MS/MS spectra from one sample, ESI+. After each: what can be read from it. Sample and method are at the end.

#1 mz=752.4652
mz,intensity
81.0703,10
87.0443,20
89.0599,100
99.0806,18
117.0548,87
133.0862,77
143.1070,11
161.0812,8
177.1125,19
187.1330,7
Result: Fragments with one fitting formula: 161.0812 C7H13O4+, 143.1070 C8H15O2+, 133.0862 C6H13O3+, 117.0548 C5H9O3+, 99.0806 C6H11O+, 89.0599 C4H9O2+, 87.0443 C4H7O2+, 81.0703 C6H9+. Retention 6.5 min.

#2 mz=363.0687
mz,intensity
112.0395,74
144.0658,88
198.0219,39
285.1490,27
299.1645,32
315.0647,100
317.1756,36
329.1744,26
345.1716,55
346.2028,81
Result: Fragments with one fitting formula: 144.0658 C6H10NO3+, 112.0395 C5H6NO2+. Retention 6.5 min.

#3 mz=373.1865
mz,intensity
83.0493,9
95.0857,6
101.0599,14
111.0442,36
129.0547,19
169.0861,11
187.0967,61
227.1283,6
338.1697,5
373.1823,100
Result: Possibly a dimer of the ion at 187.0967. Fragments with one fitting formula: 129.0547 C6H9O3+, 111.0442 C6H7O2+, 101.0599 C5H9O2+, 95.0857 C7H11+, 83.0493 C5H7O+. Retention 6.8 min.

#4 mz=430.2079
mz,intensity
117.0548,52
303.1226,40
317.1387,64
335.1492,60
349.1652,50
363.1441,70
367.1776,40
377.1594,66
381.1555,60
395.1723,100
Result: Fragments with one fitting formula: 117.0548 C5H9O3+. Retention 6.5 min.

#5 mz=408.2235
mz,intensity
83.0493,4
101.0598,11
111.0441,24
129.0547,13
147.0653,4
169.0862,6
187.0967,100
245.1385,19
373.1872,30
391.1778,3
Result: Fragments with one fitting formula: 129.0547 C6H9O3+, 111.0441 C6H7O2+, 101.0598 C5H9O2+. Retention 6.8 min.

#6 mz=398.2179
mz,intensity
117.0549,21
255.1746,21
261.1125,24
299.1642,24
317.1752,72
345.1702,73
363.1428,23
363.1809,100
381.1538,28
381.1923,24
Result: Fragments with one fitting formula: 117.0549 C5H9O3+. Retention 6.5 min.

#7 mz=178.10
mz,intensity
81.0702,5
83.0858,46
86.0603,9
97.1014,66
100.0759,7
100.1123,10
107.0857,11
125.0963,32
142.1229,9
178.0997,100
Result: Fragments with one fitting formula: 142.1229 C8H16NO+, 125.0963 C8H13O+, 107.0857 C8H11+, 100.1123 C6H14N+, 100.0759 C5H10NO+, 97.1014 C7H13+, 86.0603 C4H8NO+, 83.0858 C6H11+. Retention 6.6 min.

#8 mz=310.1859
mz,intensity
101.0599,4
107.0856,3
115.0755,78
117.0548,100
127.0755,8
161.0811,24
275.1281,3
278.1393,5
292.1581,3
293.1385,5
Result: Fragments with one fitting formula: 161.0811 C7H13O4+, 117.0548 C5H9O3+, 115.0755 C6H11O2+. Retention 6.4 min.

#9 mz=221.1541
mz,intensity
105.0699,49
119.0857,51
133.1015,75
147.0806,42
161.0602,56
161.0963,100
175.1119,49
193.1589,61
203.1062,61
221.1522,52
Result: Fragments with one fitting formula: 133.1015 C10H13+, 119.0857 C9H11+, 105.0699 C8H9+. Retention 6.6 min.

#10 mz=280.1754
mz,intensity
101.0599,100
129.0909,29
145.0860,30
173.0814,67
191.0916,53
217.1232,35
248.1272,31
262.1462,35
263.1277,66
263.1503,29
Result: Fragments with one fitting formula: 145.0860 C7H13O3+, 129.0909 C7H13O2+, 101.0599 C5H9O2+. Retention 6.7 min.

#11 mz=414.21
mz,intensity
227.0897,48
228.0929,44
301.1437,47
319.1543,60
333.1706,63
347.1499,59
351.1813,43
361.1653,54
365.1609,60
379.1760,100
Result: Unknown. Retention 6.8 min.

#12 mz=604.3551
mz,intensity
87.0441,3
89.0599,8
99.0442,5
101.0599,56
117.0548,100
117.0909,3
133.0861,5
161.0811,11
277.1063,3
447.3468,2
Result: Fragments with one fitting formula: 161.0811 C7H13O4+, 133.0861 C6H13O3+, 117.0548 C5H9O3+, 101.0599 C5H9O2+, 99.0442 C5H7O2+, 89.0599 C4H9O2+. Retention 6.5 min.

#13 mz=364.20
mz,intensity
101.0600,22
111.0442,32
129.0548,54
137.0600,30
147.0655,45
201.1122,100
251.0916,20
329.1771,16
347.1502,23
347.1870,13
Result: Fragments with one fitting formula: 147.0655 C6H11O4+, 137.0600 C8H9O2+, 129.0548 C6H9O3+, 111.0442 C6H7O2+, 101.0600 C5H9O2+. Retention 6.6 min.

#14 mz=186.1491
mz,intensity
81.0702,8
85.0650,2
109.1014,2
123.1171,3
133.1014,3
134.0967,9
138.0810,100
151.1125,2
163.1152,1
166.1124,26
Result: Fragments with one fitting formula: 81.0702 C6H9+. Retention 6.8 min.

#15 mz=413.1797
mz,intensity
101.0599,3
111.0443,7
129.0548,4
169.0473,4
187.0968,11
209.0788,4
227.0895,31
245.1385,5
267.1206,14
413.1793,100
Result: Fragments with one fitting formula: 129.0548 C6H9O3+, 111.0443 C6H7O2+, 101.0599 C5H9O2+. Retention 6.8 min.

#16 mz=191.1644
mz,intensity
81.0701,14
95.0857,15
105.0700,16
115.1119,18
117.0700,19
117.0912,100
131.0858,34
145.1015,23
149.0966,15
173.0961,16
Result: Fragments with one fitting formula: 117.0912 C6H13O2+, 115.1119 C7H15O+. Retention 6.7 min.

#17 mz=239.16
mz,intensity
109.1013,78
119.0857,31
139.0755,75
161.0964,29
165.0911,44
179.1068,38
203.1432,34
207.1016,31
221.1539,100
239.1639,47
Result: Unassigned. Retention 6.5 min.

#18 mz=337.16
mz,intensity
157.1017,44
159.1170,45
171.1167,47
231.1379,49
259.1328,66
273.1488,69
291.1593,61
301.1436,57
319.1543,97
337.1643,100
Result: Probably not a sample metabolite as such: calcium adduct ion, CaC13H31NO4S+. Retention 6.7 min.

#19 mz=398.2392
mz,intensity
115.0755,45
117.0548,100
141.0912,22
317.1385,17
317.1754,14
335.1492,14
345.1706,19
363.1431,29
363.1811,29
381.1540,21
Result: Fragments with one fitting formula: 141.0912 C8H13O2+, 117.0548 C5H9O3+, 115.0755 C6H11O2+. Retention 6.4 min.

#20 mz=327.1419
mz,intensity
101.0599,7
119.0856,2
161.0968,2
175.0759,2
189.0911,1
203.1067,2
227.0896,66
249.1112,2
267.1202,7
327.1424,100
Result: Fragments with one fitting formula: 101.0599 C5H9O2+. Retention 6.5 min.

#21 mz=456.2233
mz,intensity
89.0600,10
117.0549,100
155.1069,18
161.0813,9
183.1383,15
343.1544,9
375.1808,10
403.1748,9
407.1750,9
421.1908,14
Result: Fragments with one fitting formula: 161.0813 C7H13O4+, 155.1069 C9H15O2+, 117.0549 C5H9O3+, 89.0600 C4H9O2+. Retention 6.7 min.

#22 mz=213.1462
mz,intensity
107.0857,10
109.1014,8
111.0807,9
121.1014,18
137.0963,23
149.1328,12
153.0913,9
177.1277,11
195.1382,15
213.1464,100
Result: Fragments with one fitting formula: 153.0913 C9H13O2+, 137.0963 C9H13O+. Retention 6.8 min.

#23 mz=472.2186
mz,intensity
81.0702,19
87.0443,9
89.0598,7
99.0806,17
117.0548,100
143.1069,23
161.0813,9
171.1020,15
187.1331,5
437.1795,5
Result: Fragments with one fitting formula: 171.1020 C9H15O3+, 161.0813 C7H13O4+, 143.1069 C8H15O2+, 117.0548 C5H9O3+, 99.0806 C6H11O+, 89.0598 C4H9O2+, 87.0443 C4H7O2+, 81.0702 C6H9+. Retention 6.8 min.

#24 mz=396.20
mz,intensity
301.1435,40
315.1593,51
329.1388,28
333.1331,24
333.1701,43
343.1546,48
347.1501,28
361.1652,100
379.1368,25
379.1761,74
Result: No annotation. Retention 6.6 min.

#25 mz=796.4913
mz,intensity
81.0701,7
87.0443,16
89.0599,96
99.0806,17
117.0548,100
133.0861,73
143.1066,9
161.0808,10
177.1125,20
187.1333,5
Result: Fragments with one fitting formula: 143.1066 C8H15O2+, 133.0861 C6H13O3+, 117.0548 C5H9O3+, 99.0806 C6H11O+, 89.0599 C4H9O2+, 87.0443 C4H7O2+, 81.0701 C6H9+. Retention 6.6 min.

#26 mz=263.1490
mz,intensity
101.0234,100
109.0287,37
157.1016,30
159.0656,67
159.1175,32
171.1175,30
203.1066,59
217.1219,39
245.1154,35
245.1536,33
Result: Fragments with one fitting formula: 171.1175 C13H15+, 159.1175 C12H15+, 159.0656 C7H11O4+, 101.0234 C4H5O3+. Retention 6.7 min.

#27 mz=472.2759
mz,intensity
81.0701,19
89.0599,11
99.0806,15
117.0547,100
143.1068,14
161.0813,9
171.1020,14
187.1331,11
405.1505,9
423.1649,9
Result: Fragments with one fitting formula: 171.1020 C9H15O3+, 161.0813 C7H13O4+, 143.1068 C8H15O2+, 117.0547 C5H9O3+, 99.0806 C6H11O+, 89.0599 C4H9O2+, 81.0701 C6H9+. Retention 6.8 min.

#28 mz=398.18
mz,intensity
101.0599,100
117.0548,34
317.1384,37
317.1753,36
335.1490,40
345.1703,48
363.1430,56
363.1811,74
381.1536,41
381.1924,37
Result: Fragments with one fitting formula: 117.0548 C5H9O3+, 101.0599 C5H9O2+. Retention 6.6 min.

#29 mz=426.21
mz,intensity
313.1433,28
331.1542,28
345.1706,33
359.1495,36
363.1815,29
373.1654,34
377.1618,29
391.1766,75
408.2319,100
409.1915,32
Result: No annotation. Retention 6.7 min.

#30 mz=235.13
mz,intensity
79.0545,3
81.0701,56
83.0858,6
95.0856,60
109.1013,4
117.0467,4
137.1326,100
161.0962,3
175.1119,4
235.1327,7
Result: Fragments with one fitting formula: 137.1326 C10H17+, 95.0856 C7H11+, 83.0858 C6H11+, 81.0701 C6H9+. Retention 6.4 min.

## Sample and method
Source given for the study: environmental samples
Acquired on: Q Exactive
Preparation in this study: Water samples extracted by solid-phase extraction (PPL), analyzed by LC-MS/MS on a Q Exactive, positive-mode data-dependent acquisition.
Extract: solid-phase extraction (PPL)
Setting: coral reef, Moorea
Material: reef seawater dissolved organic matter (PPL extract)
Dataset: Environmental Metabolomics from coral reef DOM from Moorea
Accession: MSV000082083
